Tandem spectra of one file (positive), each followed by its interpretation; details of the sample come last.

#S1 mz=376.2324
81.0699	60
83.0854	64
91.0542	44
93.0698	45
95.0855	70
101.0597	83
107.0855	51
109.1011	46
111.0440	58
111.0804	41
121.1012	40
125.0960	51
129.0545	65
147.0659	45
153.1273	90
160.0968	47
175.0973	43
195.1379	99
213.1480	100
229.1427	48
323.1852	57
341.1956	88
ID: Ion formula probably C18H34NO7+. RT = 4.7 min.
Peak assignments: 341.1956: C18H29O6+ (loss of H2O + NH3) | 323.1852: C18H27O5+ (loss of 2 H2O + NH3) | 229.1427: C12H21O4+ | 213.1480: C12H21O3+ | 195.1379: C12H19O2+ | 160.0968: C7H14NO3+ | 153.1273: C10H17O+ | 147.0659: C6H11O4+ | 129.0545: C6H9O3+ | 125.0960: C8H13O+ | 121.1012: C9H13+ | 111.0804: C7H11O+ | 111.0440: C6H7O2+ | 109.1011: C8H13+ | 107.0855: C8H11+ | 101.0597: C5H9O2+ | 95.0855: C7H11+ | 93.0698: C7H9+ | 91.0542: C7H7+ | 83.0854: C6H11+ | 81.0699: C6H9+

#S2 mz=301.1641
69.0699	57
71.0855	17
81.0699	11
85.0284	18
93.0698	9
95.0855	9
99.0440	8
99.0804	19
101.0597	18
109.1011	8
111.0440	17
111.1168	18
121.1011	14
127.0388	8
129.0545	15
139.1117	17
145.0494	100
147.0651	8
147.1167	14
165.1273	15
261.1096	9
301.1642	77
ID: Ion formula probably C15H25O6+. This ion alone may not settle the call. RT = 4.6 min.
Peak assignments: 301.1642: C15H25O6+ precursor | 165.1273: C11H17O+ | 147.1167: C11H15+ | 147.0651: C6H11O4+ | 145.0494: C6H9O4+ | 139.1117: C9H15O+ | 129.0545: C6H9O3+ | 127.0388: C6H7O3+ | 121.1011: C9H13+ | 111.1168: C8H15+ | 111.0440: C6H7O2+ | 109.1011: C8H13+ | 101.0597: C5H9O2+ | 99.0804: C6H11O+ | 99.0440: C5H7O2+ | 95.0855: C7H11+ | 93.0698: C7H9+ | 85.0284: C4H5O2+ | 81.0699: C6H9+ | 71.0855: C5H11+ | 69.0699: C5H9+

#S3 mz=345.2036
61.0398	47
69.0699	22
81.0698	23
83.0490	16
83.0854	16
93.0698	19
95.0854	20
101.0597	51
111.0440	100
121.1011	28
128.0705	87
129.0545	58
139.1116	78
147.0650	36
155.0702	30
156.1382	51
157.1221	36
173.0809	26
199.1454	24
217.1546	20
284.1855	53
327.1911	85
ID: Ion formula probably C19H30NaO4+. RT = 4.5 min.
Peak assignments: 173.0809: C8H13O4+ | 157.1221: C9H17O2+ | 155.0702: C8H11O3+ | 147.0650: C6H11O4+ | 139.1116: C9H15O+ | 129.0545: C6H9O3+ | 121.1011: C9H13+ | 111.0440: C6H7O2+ | 101.0597: C5H9O2+ | 95.0854: C7H11+ | 93.0698: C7H9+ | 83.0854: C6H11+ | 83.0490: C5H7O+ | 81.0698: C6H9+ | 69.0699: C5H9+
Ranked candidates for C19H30O4 [M+Na]+: Rapanone, CCCCCCCCCCCCCC1=C(O)C(=O)C=C(O)C1=O 0.22 | none of these 0.78

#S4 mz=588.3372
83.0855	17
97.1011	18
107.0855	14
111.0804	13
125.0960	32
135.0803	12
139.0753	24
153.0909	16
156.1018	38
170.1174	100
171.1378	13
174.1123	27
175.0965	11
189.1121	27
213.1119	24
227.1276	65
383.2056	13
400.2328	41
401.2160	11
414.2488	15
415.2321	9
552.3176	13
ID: Ion formula probably C29H50NO11+. RT = 5.3 min.
Peak assignments: 552.3176: C29H46NO9+ (loss of 2 H2O) | 415.2321: C21H35O8+ | 414.2488: C21H36NO7+ | 401.2160: C20H33O8+ | 400.2328: C20H34NO7+ | 383.2056: C20H31O7+ | 227.1276: C12H19O4+ | 213.1119: C11H17O4+ | 189.1121: C9H17O4+ | 175.0965: C8H15O4+ | 174.1123: C8H16NO3+ | 171.1378: C10H19O2+ | 170.1174: C9H16NO2+ | 156.1018: C8H14NO2+ | 153.0909: C9H13O2+ | 139.0753: C8H11O2+ | 135.0803: C9H11O+ | 125.0960: C8H13O+ | 111.0804: C7H11O+ | 107.0855: C8H11+ | 97.1011: C7H13+ | 83.0855: C6H11+

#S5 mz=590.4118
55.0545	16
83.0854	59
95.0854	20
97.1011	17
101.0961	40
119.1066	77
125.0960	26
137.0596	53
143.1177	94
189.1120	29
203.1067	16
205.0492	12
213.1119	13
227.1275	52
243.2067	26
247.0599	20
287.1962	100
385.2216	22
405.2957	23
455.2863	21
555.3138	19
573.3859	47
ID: Neutral losses: NH3 to 573.3859. Low-mass fragments fit 143.1177 C7H15N2O+, 125.0960 C8H13O+, 119.1066 C6H15O2+, 101.0961 C6H13O+, 97.1011 C7H13+, 95.0854 C7H11+, 83.0854 C6H11+, 55.0545 C4H7+. Candidate ion formulas, none certain: C28H56N5O8+, score 0.29; C31H57N3NaO6+, score 0.09. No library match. RT = 5.8 min

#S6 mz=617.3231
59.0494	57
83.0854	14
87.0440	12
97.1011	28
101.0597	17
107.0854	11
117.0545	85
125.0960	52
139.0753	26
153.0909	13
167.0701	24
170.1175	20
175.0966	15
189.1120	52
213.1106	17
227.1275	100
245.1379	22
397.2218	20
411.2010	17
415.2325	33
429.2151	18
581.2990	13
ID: Low-mass fragments fit 170.1175 C9H16NO2+, 125.0960 C8H13O+, 117.0545 C5H9O3+, 107.0854 C8H11+, 101.0597 C5H9O2+, 97.1011 C7H13+, 87.0440 C4H7O2+, 83.0854 C6H11+, 59.0494 C3H7O+. No confident formula. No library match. RT = 5.3 min

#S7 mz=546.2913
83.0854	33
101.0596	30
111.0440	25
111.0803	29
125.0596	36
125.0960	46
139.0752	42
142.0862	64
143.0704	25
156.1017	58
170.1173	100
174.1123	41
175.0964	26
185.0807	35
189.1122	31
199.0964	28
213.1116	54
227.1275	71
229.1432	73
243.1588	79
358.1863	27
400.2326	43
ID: Ion formula probably C26H44NO11+. RT = 4.7 min.
Peak assignments: 400.2326: C20H34NO7+ | 358.1863: C17H28NO7+ | 243.1588: C13H23O4+ | 229.1432: C12H21O4+ | 227.1275: C12H19O4+ | 213.1116: C11H17O4+ | 199.0964: C10H15O4+ | 189.1122: C9H17O4+ | 185.0807: C9H13O4+ | 175.0964: C8H15O4+ | 174.1123: C8H16NO3+ | 170.1173: C9H16NO2+ | 156.1017: C8H14NO2+ | 143.0704: C7H11O3+ | 142.0862: C7H12NO2+ | 139.0752: C8H11O2+ | 125.0960: C8H13O+ | 125.0596: C7H9O2+ | 111.0803: C7H11O+ | 111.0440: C6H7O2+ | 101.0596: C5H9O2+ | 83.0854: C6H11+

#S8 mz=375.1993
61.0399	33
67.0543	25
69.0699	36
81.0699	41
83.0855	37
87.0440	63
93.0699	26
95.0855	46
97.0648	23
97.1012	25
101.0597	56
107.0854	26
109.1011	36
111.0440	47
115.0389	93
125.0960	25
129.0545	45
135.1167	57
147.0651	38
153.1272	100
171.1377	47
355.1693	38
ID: Low-mass fragments fit 171.1377 C10H19O2+, 153.1272 C10H17O+, 147.0651 C6H11O4+, 135.1167 C10H15+, 129.0545 C6H9O3+, 125.0960 C8H13O+, 115.0389 C5H7O3+, 111.0440 C6H7O2+, 109.1011 C8H13+, 107.0854 C8H11+, 101.0597 C5H9O2+, 97.1012 C7H13+, 97.0648 C6H9O+, 95.0855 C7H11+, 93.0699 C7H9+, 87.0440 C4H7O2+, 83.0855 C6H11+, 81.0699 C6H9+, 69.0699 C5H9+, 67.0543 C5H7+. No confident formula. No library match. RT = 5.2 min

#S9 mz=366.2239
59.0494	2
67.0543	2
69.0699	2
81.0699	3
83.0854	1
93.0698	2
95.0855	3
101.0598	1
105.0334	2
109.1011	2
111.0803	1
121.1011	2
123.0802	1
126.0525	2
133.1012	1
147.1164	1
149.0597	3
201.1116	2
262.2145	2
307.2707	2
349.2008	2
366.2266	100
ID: Ion formula probably C18H33NNaO5+. This ion alone may not settle the call. RT = 5.3 min.
Peak assignments: 366.2266: C18H33NNaO5+ precursor | 262.2145: C15H29NNaO+ | 201.1116: C10H17O4+ | 149.0597: C9H9O2+ | 147.1164: C11H15+ | 133.1012: C10H13+ | 126.0525: C4H9NNaO2+ | 123.0802: C8H11O+ | 121.1011: C9H13+ | 111.0803: C7H11O+ | 109.1011: C8H13+ | 105.0334: C7H5O+ | 101.0598: C5H9O2+ | 95.0855: C7H11+ | 93.0698: C7H9+ | 83.0854: C6H11+ | 81.0699: C6H9+ | 69.0699: C5H9+ | 67.0543: C5H7+ | 59.0494: C3H7O+

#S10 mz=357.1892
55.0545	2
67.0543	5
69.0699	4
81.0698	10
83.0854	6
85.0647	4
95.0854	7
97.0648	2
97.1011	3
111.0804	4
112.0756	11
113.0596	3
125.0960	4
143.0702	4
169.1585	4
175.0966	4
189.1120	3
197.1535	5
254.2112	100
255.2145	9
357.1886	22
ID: Low-mass fragments fit 112.0756 C6H10NO+, 95.0854 C7H11+, 83.0854 C6H11+, 81.0698 C6H9+. No confident formula. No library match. RT = 4.3 min

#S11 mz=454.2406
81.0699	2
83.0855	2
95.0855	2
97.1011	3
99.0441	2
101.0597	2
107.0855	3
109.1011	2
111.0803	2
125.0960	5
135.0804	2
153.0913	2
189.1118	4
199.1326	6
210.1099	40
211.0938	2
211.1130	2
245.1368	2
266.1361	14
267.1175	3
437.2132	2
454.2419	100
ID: Low-mass fragments fit 125.0960 C8H13O+, 107.0855 C8H11+, 97.1011 C7H13+, 95.0855 C7H11+, 83.0855 C6H11+, 81.0699 C6H9+. Candidate ion formulas, none certain: C18H36N3O10+, score 0.11. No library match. RT = 4.4 min

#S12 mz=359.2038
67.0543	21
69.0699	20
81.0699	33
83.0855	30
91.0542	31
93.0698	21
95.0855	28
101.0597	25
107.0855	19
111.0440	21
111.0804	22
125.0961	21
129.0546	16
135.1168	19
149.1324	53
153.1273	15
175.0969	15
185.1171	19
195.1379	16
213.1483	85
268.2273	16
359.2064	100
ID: Low-mass fragments fit 153.1273 C10H17O+, 149.1324 C11H17+, 135.1168 C10H15+, 129.0546 C6H9O3+, 125.0961 C8H13O+, 111.0804 C7H11O+, 111.0440 C6H7O2+, 107.0855 C8H11+, 101.0597 C5H9O2+, 95.0855 C7H11+, 93.0698 C7H9+, 91.0542 C7H7+, 83.0855 C6H11+, 81.0699 C6H9+, 69.0699 C5H9+, 67.0543 C5H7+. Possible markers: 91.0542 (benzyl or tropylium). No confident formula. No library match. RT = 4.6 min

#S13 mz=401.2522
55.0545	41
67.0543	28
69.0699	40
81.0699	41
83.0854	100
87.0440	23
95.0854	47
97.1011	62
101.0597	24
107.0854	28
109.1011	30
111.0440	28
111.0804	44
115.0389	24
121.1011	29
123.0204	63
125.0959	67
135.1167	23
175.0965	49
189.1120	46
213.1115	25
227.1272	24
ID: Ion formula probably C21H37O7+. RT = 5.5 min.
Peak assignments: 227.1272: C12H19O4+ | 213.1115: C11H17O4+ | 189.1120: C9H17O4+ | 175.0965: C8H15O4+ | 135.1167: C10H15+ | 125.0959: C8H13O+ | 121.1011: C9H13+ | 115.0389: C5H7O3+ | 111.0804: C7H11O+ | 111.0440: C6H7O2+ | 109.1011: C8H13+ | 107.0854: C8H11+ | 101.0597: C5H9O2+ | 97.1011: C7H13+ | 95.0854: C7H11+ | 87.0440: C4H7O2+ | 83.0854: C6H11+ | 81.0699: C6H9+ | 69.0699: C5H9+ | 67.0543: C5H7+ | 55.0545: C4H7+

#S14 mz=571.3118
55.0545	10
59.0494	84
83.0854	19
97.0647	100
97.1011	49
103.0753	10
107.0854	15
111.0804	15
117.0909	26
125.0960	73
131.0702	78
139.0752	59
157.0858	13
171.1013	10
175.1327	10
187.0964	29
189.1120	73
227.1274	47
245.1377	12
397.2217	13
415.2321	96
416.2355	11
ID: Ion C29H47O11+, likely [M+H]+ of C29H46O11; structure open. RT = 5.2 min.
Peak assignments: 415.2321: C21H35O8+ | 397.2217: C21H33O7+ | 245.1377: C12H21O5+ | 227.1274: C12H19O4+ | 189.1120: C9H17O4+ | 187.0964: C9H15O4+ | 175.1327: C9H19O3+ | 171.1013: C9H15O3+ | 157.0858: C8H13O3+ | 139.0752: C8H11O2+ | 131.0702: C6H11O3+ | 125.0960: C8H13O+ | 117.0909: C6H13O2+ | 111.0804: C7H11O+ | 107.0854: C8H11+ | 103.0753: C5H11O2+ | 97.1011: C7H13+ | 97.0647: C6H9O+ | 83.0854: C6H11+ | 59.0494: C3H7O+ | 55.0545: C4H7+

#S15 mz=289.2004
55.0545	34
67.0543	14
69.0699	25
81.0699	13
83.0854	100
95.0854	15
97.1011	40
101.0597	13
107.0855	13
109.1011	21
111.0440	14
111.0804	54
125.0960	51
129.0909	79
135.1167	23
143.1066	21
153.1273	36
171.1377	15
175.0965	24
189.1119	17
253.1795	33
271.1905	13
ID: Ion C15H29O5+, likely [M+H]+ of C15H28O5; structure open. A better scan would help confirm this. RT = 4.7 min.
Peak assignments: 271.1905: C15H27O4+ (loss of H2O) | 253.1795: C15H25O3+ (loss of 2 H2O) | 189.1119: C9H17O4+ | 175.0965: C8H15O4+ | 171.1377: C10H19O2+ | 153.1273: C10H17O+ | 143.1066: C8H15O2+ | 135.1167: C10H15+ | 129.0909: C7H13O2+ | 125.0960: C8H13O+ | 111.0804: C7H11O+ | 111.0440: C6H7O2+ | 109.1011: C8H13+ | 107.0855: C8H11+ | 101.0597: C5H9O2+ | 97.1011: C7H13+ | 95.0854: C7H11+ | 83.0854: C6H11+ | 81.0699: C6H9+ | 69.0699: C5H9+ | 67.0543: C5H7+ | 55.0545: C4H7+
Ranked candidates for C15H28O5 [M+H]+: 6-(9-hydroxynonoxy)-6-oxohexanoic acid, O=C(O)CCCCC(=O)OCCCCCCCCCO 0.27 | none of these 0.73

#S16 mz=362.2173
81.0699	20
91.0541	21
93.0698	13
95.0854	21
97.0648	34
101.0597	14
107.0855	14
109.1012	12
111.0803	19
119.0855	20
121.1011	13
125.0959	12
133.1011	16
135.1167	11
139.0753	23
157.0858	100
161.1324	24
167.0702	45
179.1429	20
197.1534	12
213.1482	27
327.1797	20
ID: Ion C17H32NO7+, likely [M+NH4]+ of C17H28O7; structure open. A better scan would help confirm this. RT = 4.4 min.
Peak assignments: 327.1797: C17H27O6+ (loss of H2O + NH3) | 213.1482: C12H21O3+ | 197.1534: C12H21O2+ | 179.1429: C12H19O+ | 167.0702: C9H11O3+ | 161.1324: C12H17+ | 157.0858: C8H13O3+ | 139.0753: C8H11O2+ | 135.1167: C10H15+ | 133.1011: C10H13+ | 125.0959: C8H13O+ | 121.1011: C9H13+ | 119.0855: C9H11+ | 111.0803: C7H11O+ | 109.1012: C8H13+ | 107.0855: C8H11+ | 101.0597: C5H9O2+ | 97.0648: C6H9O+ | 95.0854: C7H11+ | 93.0698: C7H9+ | 91.0541: C7H7+ | 81.0699: C6H9+
Ranked candidates for C17H28O7 [M+NH4]+: Monic acid A, CC(=CC(=O)O)CC1OCC(CC2OC2C(C)C(C)O)C(O)C1O 0.23 | none of these 0.77

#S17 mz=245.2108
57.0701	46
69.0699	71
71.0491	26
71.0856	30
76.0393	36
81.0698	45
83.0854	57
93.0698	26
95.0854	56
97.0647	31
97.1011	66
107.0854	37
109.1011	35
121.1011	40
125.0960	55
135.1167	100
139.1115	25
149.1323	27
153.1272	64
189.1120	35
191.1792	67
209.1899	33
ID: Ion C14H29O3+, likely [M+H]+ of C14H28O3; structure open. Likely class: Fatty Acyls. RT = 5.6 min.
Peak assignments: 209.1899: C14H25O+ (loss of 2 H2O) | 191.1792: C14H23+ (loss of 3 H2O) | 149.1323: C11H17+ (loss of C3H12O3) | 125.0960: C8H13O+ | 121.1011: C9H13+ | 109.1011: C8H13+ | 107.0854: C8H11+ | 97.1011: C7H13+ | 97.0647: C6H9O+ | 95.0854: C7H11+ | 93.0698: C7H9+ | 83.0854: C6H11+ | 81.0698: C6H9+ | 71.0856: C5H11+ | 71.0491: C4H7O+ | 69.0699: C5H9+ | 57.0701: C4H9+
Ranked candidates for C14H28O3 [M+H]+: 14-hydroxytetradecanoate, O=C(O)CCCCCCCCCCCCCO 0.18 | hydroxytetradecanoate, CCCCCCCCCCCC(O)CC(=O)O 0.06 | none of these 0.76

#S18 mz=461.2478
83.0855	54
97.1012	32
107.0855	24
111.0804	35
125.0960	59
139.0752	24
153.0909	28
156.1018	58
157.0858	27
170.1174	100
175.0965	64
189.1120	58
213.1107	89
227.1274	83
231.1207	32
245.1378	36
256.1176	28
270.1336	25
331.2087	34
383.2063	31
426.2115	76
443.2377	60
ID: Neutral losses: H2O to 443.2377, H2O + NH3 to 426.2115. Low-mass fragments fit 170.1174 C9H16NO2+, 157.0858 C8H13O3+, 156.1018 C8H14NO2+, 125.0960 C8H13O+, 111.0804 C7H11O+, 107.0855 C8H11+, 97.1012 C7H13+, 83.0855 C6H11+. No confident formula. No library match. RT = 4.4 min

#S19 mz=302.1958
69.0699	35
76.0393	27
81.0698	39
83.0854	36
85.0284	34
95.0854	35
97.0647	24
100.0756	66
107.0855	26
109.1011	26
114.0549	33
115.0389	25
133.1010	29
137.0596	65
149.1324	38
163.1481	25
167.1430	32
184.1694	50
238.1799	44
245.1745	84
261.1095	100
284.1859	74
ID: Ion C15H28NO5+, likely [M+H]+ of C15H27NO5; structure open. Likely class: Carboxylic acids and derivatives. RT = 4.5 min.
Peak assignments: 284.1859: C15H26NO4+ (loss of H2O) | 245.1745: C13H25O4+ (loss of C2H3NO) | 238.1799: C14H24NO2+ (loss of CH2O2 + H2O) | 184.1694: C11H22NO+ | 167.1430: C11H19O+ | 163.1481: C12H19+ | 149.1324: C11H17+ | 137.0596: C8H9O2+ | 133.1010: C10H13+ | 115.0389: C5H7O3+ | 114.0549: C5H8NO2+ | 109.1011: C8H13+ | 107.0855: C8H11+ | 100.0756: C5H10NO+ | 97.0647: C6H9O+ | 95.0854: C7H11+ | 85.0284: C4H5O2+ | 83.0854: C6H11+ | 81.0698: C6H9+ | 76.0393: C2H6NO2+ | 69.0699: C5H9+
Ranked candidates for C15H27NO5 [M+H]+: O=C(O)CCCCCCCCCCCC(=O)NCC(=O)O (in silico) 0.18 | none of these 0.82

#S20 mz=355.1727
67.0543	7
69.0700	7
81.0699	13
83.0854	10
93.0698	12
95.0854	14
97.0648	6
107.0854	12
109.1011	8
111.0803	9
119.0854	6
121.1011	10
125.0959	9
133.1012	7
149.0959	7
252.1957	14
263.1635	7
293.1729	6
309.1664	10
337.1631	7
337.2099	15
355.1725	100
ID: Ion C16H28NaO7+, likely [M+Na]+ of C16H28O7; structure open. This ion alone may not settle the call. RT = 4.4 min.
Peak assignments: 355.1725: C16H28NaO7+ precursor | 337.1631: C16H26NaO6+ (loss of H2O) | 309.1664: C15H26NaO5+ (loss of CH2O2) | 293.1729: C15H26NaO4+ (loss of CH2O3) | 263.1635: C16H23O3+ (loss of H5NaO4) | 149.0959: C10H13O+ | 133.1012: C10H13+ | 125.0959: C8H13O+ | 121.1011: C9H13+ | 119.0854: C9H11+ | 111.0803: C7H11O+ | 109.1011: C8H13+ | 107.0854: C8H11+ | 97.0648: C6H9O+ | 95.0854: C7H11+ | 93.0698: C7H9+ | 83.0854: C6H11+ | 81.0699: C6H9+ | 69.0700: C5H9+ | 67.0543: C5H7+

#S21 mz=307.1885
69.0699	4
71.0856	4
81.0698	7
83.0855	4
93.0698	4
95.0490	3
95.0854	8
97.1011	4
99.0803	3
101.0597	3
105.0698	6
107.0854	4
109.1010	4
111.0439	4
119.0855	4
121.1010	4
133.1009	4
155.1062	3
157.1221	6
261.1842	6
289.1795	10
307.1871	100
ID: Ion formula probably C16H28NaO4+. This ion alone may not settle the call. RT = 4.9 min.
Peak assignments: 307.1871: C16H28NaO4+ precursor | 157.1221: C9H17O2+ | 155.1062: C9H15O2+ | 133.1009: C10H13+ | 121.1010: C9H13+ | 119.0855: C9H11+ | 111.0439: C6H7O2+ | 109.1010: C8H13+ | 107.0854: C8H11+ | 105.0698: C8H9+ | 101.0597: C5H9O2+ | 99.0803: C6H11O+ | 97.1011: C7H13+ | 95.0854: C7H11+ | 95.0490: C6H7O+ | 93.0698: C7H9+ | 83.0855: C6H11+ | 81.0698: C6H9+ | 71.0856: C5H11+ | 69.0699: C5H9+

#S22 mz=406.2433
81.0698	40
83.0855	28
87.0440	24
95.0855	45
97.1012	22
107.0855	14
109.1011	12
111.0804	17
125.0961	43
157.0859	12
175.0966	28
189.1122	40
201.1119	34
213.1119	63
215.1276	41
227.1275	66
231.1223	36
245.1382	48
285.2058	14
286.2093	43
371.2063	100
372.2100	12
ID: Ion formula probably C19H36NO8+. RT = 4.6 min.
Peak assignments: 371.2063: C19H31O7+ (loss of H2O + NH3) | 285.2058: C16H29O4+ | 245.1382: C12H21O5+ | 231.1223: C11H19O5+ | 227.1275: C12H19O4+ | 215.1276: C11H19O4+ | 213.1119: C11H17O4+ | 201.1119: C10H17O4+ | 189.1122: C9H17O4+ | 175.0966: C8H15O4+ | 157.0859: C8H13O3+ | 125.0961: C8H13O+ | 111.0804: C7H11O+ | 109.1011: C8H13+ | 107.0855: C8H11+ | 97.1012: C7H13+ | 95.0855: C7H11+ | 87.0440: C4H7O2+ | 83.0855: C6H11+ | 81.0698: C6H9+

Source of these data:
Source given for the study: built environment
Instrument: Q Exactive
Method: C18 positive ESI Q Exactive Plus
Material: metal surface swab
Surface location: stair_handrail
Setting: office building
Extract: 50% ethanol
Data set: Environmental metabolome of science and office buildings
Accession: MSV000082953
